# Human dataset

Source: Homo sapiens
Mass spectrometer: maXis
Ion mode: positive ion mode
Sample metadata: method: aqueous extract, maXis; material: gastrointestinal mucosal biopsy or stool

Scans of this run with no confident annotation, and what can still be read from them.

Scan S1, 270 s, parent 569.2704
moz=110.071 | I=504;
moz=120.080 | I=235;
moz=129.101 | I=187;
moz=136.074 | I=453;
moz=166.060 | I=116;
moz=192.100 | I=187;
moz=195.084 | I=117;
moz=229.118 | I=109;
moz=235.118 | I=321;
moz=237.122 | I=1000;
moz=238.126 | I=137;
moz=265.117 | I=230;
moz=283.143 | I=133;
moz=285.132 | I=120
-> Formula: undetermined. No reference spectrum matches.

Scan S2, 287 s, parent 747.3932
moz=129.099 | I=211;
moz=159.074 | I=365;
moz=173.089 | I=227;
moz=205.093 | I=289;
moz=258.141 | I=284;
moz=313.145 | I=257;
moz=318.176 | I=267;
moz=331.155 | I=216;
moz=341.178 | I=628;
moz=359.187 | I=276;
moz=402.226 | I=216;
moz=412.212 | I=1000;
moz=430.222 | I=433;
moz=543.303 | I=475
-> Ion C35H55N8O10+, likely [M+H]+ of C35H54N8O10; structure open. This scan alone may not settle the call. (p = 0.78)

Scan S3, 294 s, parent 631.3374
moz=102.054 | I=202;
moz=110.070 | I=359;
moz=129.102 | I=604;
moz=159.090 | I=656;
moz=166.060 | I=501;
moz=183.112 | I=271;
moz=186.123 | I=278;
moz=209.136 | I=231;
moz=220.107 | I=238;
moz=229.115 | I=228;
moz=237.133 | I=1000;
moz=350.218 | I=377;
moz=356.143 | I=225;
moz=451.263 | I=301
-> Fragments with one fitting formula: 102.054 C4H8NO2+. Formula: undetermined. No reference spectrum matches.

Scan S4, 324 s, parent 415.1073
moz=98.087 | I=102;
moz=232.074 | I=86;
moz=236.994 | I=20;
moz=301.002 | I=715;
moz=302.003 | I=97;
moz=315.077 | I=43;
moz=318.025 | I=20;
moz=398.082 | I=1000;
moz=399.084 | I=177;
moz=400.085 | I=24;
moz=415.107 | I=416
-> Precursor loses NH3 to 398.082. Formula candidates: C19H19N4O5S+ 0.66. Top candidate: [M+H]+ of C19H18N4O5S. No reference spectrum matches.

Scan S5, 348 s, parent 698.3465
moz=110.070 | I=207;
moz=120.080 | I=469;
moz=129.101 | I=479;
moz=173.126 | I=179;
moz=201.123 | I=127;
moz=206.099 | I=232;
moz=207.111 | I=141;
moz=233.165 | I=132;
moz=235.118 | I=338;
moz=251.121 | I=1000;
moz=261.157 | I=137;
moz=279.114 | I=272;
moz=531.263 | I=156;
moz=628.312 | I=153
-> Formula: undetermined. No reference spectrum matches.

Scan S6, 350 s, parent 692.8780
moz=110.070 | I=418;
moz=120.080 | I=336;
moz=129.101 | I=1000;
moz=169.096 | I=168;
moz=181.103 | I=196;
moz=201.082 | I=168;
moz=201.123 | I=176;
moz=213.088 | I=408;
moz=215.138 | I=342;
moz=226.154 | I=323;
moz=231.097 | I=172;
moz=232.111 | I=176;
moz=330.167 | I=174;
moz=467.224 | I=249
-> Formula: undetermined. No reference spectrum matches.

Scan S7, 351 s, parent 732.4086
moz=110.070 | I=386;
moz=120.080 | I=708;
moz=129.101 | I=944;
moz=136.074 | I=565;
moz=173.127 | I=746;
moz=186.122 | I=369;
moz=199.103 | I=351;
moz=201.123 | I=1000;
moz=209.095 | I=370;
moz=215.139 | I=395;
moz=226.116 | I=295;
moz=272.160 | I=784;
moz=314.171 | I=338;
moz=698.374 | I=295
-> Formula: undetermined. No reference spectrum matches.

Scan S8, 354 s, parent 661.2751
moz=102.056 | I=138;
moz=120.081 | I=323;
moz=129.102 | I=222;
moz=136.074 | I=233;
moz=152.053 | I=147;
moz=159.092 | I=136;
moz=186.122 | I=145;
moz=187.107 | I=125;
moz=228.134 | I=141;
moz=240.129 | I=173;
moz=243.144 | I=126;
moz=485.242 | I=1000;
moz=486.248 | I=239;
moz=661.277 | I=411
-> Precursor loses C6H8O6 to 485.242. Fragments with one fitting formula: 102.056 C4H8NO2+. Formula: undetermined. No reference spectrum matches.

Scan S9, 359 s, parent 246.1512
moz=95.082 | I=127;
moz=104.999 | I=155 | ion=C3H5O2S+ (C9H19N lost);
moz=116.053 | I=160 | ion=C5H10NS+ (C7H14O2 lost);
moz=133.065 | I=127 | ion=C9H9O+ (C3H15NOS lost);
moz=142.158 | I=1000 | ion=C9H20N+ (C3H4O2S lost);
moz=143.164 | I=226;
moz=157.110 | I=172;
moz=165.113 | I=125;
moz=183.119 | I=213 | ion=C11H19S+ (CH5NO2 lost);
moz=200.147 | I=497 | ion=C11H22NS+ (CH2O2 lost);
moz=201.148 | I=137;
moz=210.954 | I=134;
moz=229.123 | I=210 | ion=C12H21O2S+ (NH3 lost);
moz=246.148 | I=276
-> Tentative composition C12H24NO2S+. This scan alone may not settle the call. (p = 0.83)

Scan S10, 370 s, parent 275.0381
moz=123.000 | I=74 | ion=C7H4Cl+ (C9H9Cl lost);
moz=128.061 | I=62;
moz=129.069 | I=87 | ion=C10H9+ (C6H4Cl2 lost);
moz=158.976 | I=1000 | ion=C7H5Cl2+ (C9H8 lost);
moz=159.978 | I=102;
moz=160.972 | I=582;
moz=161.975 | I=26;
moz=162.022 | I=22;
moz=205.100 | I=33
-> Tentative composition C16H13Cl2+. (p = 0.65)

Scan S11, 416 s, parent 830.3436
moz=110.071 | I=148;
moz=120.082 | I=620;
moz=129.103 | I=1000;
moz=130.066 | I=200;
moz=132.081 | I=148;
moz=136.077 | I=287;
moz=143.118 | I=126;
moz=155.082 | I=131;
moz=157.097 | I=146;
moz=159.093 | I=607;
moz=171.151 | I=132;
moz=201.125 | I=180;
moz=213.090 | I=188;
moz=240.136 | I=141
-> Formula: undetermined. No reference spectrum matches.

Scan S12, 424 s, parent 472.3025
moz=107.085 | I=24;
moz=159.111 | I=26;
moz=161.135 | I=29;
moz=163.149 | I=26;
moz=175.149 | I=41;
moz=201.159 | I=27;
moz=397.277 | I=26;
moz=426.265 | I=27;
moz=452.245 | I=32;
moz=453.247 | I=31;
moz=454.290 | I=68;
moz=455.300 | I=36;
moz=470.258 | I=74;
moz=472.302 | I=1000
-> Composition C26H43NNaO5+; not identified further. This scan alone may not settle the call.

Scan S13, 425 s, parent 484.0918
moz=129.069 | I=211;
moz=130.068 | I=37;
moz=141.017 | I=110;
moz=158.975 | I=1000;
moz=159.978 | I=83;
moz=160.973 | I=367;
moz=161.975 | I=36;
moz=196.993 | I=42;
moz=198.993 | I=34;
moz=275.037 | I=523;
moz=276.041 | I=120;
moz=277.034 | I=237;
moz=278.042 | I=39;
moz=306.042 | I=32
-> Formula candidates: C20H22NO11S+ 0.28. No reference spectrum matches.

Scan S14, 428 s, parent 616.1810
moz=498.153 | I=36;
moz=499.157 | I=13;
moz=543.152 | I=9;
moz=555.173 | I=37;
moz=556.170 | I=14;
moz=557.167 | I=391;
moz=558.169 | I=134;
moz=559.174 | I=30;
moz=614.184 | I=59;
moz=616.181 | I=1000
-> Formula candidates: C33H30NO11+ 0.08. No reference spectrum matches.

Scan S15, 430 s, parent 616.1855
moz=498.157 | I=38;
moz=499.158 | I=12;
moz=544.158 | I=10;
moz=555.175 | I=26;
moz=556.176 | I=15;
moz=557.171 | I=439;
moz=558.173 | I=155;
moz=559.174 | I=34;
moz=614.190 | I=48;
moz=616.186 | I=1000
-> Formula candidates: C33H30NO11+ 0.13. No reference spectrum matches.

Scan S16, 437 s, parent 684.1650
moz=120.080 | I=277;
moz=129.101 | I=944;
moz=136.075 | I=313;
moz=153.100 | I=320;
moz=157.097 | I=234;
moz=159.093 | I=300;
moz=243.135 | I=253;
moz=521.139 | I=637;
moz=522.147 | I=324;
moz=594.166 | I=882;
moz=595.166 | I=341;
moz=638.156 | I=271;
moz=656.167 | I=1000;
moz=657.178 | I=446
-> Precursor loses CO to 656.167, CH2O2 to 638.156. Formula: undetermined. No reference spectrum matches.

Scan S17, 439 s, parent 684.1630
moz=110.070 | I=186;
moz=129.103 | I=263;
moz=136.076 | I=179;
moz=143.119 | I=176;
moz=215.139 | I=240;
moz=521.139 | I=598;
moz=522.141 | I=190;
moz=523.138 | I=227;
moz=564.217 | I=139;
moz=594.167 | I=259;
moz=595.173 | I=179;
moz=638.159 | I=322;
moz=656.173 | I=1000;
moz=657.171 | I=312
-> Precursor loses CH2O2 to 638.159. Fragments with one fitting formula: 143.119 C7H15N2O+. Formula: undetermined. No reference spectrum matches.

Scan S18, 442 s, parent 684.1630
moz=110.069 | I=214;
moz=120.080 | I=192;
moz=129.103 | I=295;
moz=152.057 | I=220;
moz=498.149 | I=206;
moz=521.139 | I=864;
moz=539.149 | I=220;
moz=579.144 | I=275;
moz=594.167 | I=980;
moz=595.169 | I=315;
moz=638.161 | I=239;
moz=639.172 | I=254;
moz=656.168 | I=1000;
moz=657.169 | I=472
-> Precursor loses CO to 656.168. Formula: undetermined. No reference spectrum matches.

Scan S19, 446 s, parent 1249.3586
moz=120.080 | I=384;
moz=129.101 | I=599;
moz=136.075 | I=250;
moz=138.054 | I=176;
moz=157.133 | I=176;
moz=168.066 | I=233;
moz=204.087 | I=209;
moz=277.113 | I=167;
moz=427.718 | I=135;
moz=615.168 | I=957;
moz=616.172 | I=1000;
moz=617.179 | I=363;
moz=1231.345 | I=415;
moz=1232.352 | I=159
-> Precursor loses H2O to 1231.345. Formula: undetermined. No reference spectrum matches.

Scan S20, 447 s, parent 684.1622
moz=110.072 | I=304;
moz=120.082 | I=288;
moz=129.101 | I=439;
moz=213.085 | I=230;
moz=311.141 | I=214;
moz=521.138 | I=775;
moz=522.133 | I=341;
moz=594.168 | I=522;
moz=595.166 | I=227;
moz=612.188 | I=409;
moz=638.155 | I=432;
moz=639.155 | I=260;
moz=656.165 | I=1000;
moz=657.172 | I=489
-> Precursor loses CO to 656.165, CH2O2 to 638.155. Formula: undetermined. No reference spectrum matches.

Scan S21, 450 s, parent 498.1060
moz=129.068 | I=285 | ion=C10H9+;
moz=130.073 | I=45;
moz=141.017 | I=117 | ion=C6H5O4+;
moz=158.975 | I=1000 | ion=C7H5Cl2+;
moz=159.978 | I=119;
moz=160.972 | I=648 | ion=C4HO7+;
moz=161.976 | I=70;
moz=162.969 | I=60 | ion=C6H5Cl2O+;
moz=198.990 | I=44 | ion=C6H9Cl2O3+;
moz=224.073 | I=119 | ion=C7H14NO7+;
moz=240.069 | I=45;
moz=275.038 | I=646 | ion=C16H13Cl2+;
moz=276.042 | I=98;
moz=277.035 | I=321
-> Tentative composition C23H26Cl2NO7+. (p = 0.59).
Possible structures for C23H25Cl2NO7 [M+H]+ (probability): CN(OC1OC(C(=O)O)C(O)C(O)C1O)C1CCC(c2ccc(Cl)c(Cl)c2)c2ccccc21, p=0.09; CON(C1CCC(c2ccc(Cl)c(Cl)c2)c2ccccc21)C1OC(C(=O)O)C(O)C(O)C1O (in silico), p=0.07; not listed, p=0.84

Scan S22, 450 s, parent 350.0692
moz=113.974 | I=77 | ion=C4HClNO+;
moz=128.061 | I=114;
moz=129.068 | I=111 | ion=C10H9+;
moz=140.964 | I=74;
moz=158.975 | I=1000 | ion=C7H5Cl2+ (C11H13NO2 lost);
moz=160.974 | I=264;
moz=162.014 | I=81;
moz=177.866 | I=74;
moz=196.989 | I=129;
moz=240.066 | I=134;
moz=248.049 | I=92 | ion=C13H11ClNO2+ (C5H7Cl lost);
moz=250.921 | I=89;
moz=275.039 | I=126 | ion=C16H13Cl2+ (C2H5NO2 lost);
moz=276.037 | I=79
-> Tentative composition C18H18Cl2NO2+. (p = 0.80)

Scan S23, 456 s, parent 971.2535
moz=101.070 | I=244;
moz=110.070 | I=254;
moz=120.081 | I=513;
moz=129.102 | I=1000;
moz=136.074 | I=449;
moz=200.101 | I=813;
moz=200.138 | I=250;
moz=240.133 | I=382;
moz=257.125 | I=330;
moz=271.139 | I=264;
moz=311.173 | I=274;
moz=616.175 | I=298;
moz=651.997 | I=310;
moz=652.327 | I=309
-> Fragments with one fitting formula: 101.070 C4H9N2O+. Formula: undetermined. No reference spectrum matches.

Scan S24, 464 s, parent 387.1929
moz=140.033 | I=101 | ion=C6H6NO3+;
moz=159.007 | I=95;
moz=175.014 | I=1000;
moz=178.976 | I=90;
moz=183.030 | I=92;
moz=193.022 | I=99 | ion=C8H5N2O4+ (C13H22O lost);
moz=209.030 | I=91;
moz=231.073 | I=127 | ion=C12H11N2O3+ (C9H16O2 lost);
moz=243.058 | I=95;
moz=256.831 | I=92;
moz=275.066 | I=113 | ion=C13H11N2O5+ (C8H16 lost);
moz=331.126 | I=354 | ion=C17H19N2O5+ (C4H8 lost);
moz=332.138 | I=96;
moz=356.742 | I=138
-> Ion C21H27N2O5+, likely [M+H]+ of C21H26N2O5; structure open. This scan alone may not settle the call. (p = 0.77)

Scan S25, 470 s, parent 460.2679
moz=107.085 | I=204 | ion=C8H11+;
moz=119.085 | I=1000 | ion=C9H11+;
moz=120.088 | I=130;
moz=133.064 | I=67 | ion=C9H9O+;
moz=135.078 | I=490 | ion=C9H11O+;
moz=136.083 | I=99;
moz=136.929 | I=52;
moz=146.943 | I=61;
moz=157.101 | I=52 | ion=C12H13+;
moz=287.289 | I=55;
moz=308.084 | I=55;
moz=320.292 | I=54;
moz=326.936 | I=63;
moz=415.206 | I=119 | ion=C24H31O6+ (C2H7N lost)
-> Composition C26H38NO6+; not identified further. This scan alone may not settle the call. (p = 0.97)

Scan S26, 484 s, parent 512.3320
moz=98.982 | I=48 | ion=H4O4P+;
moz=99.046 | I=45;
moz=104.106 | I=328 | ion=C5H14NO+;
moz=105.111 | I=53;
moz=124.999 | I=181 | ion=C2H6O4P+;
moz=138.075 | I=35;
moz=152.059 | I=39;
moz=184.072 | I=1000 | ion=C5H15NO4P+;
moz=185.077 | I=46;
moz=226.151 | I=35;
moz=268.180 | I=37;
moz=329.268 | I=65 | ion=C19H37O4+ (C5H14NO4P lost);
moz=494.324 | I=59 | ion=C24H49NO7P+ (H2O lost);
moz=512.333 | I=246 | ion=C24H51NO8P+ (precursor)
-> Tentative composition C24H51NO8P+. Likely class: Glycerophospholipids. (p = 0.54)

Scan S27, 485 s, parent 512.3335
moz=98.984 | I=46 | ion=H4O4P+;
moz=104.106 | I=378 | ion=C5H14NO+;
moz=124.999 | I=83 | ion=C2H6O4P+;
moz=166.064 | I=82 | ion=C12H8N+;
moz=184.072 | I=1000 | ion=C5H15NO4P+;
moz=185.076 | I=99;
moz=199.036 | I=37;
moz=258.112 | I=36;
moz=329.269 | I=35;
moz=330.259 | I=33;
moz=434.364 | I=31;
moz=457.234 | I=30;
moz=494.324 | I=76 | ion=C24H49NO7P+ (H2O lost);
moz=512.334 | I=214 | ion=C24H51NO8P+ (precursor)
-> Tentatively the lipid LPC 16:0;O (C24H50NO8P, [M+H]+). (p = 0.92)

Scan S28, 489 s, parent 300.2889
moz=95.085 | I=65 | ion=C7H11+;
moz=97.100 | I=49 | ion=C7H13+;
moz=107.084 | I=68 | ion=C8H11+ (C10H27NO2 lost);
moz=198.219 | I=71 | ion=C13H28N+ (C5H10O2 lost);
moz=252.268 | I=595 | ion=C17H34N+ (CH4O2 lost);
moz=253.271 | I=91;
moz=254.280 | I=89 | ion=C17H36N+ (CH2O2 lost);
moz=256.207 | I=51;
moz=262.253 | I=73;
moz=264.268 | I=469 | ion=C18H34N+ (2 H2O lost);
moz=265.270 | I=243;
moz=282.279 | I=1000 | ion=C18H36NO+ (H2O lost);
moz=283.280 | I=333;
moz=284.289 | I=63
-> Composition C18H38NO2+; not identified further. This scan alone may not settle the call. (p = 0.98)

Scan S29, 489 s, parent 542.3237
moz=104.107 | I=209 | ion=C5H14NO+;
moz=124.999 | I=91 | ion=C2H6O4P+;
moz=146.980 | I=25;
moz=157.921 | I=23;
moz=184.072 | I=1000 | ion=C5H15NO4P+;
moz=185.077 | I=76;
moz=258.109 | I=29;
moz=282.273 | I=22;
moz=357.242 | I=32;
moz=359.260 | I=32;
moz=481.240 | I=55;
moz=524.317 | I=41;
moz=525.324 | I=44;
moz=542.320 | I=173 | ion=C28H49NO7P+ (precursor)
-> Probably LPC 20:5, C28H48NO7P, as [M+H]+. (p = 0.79)
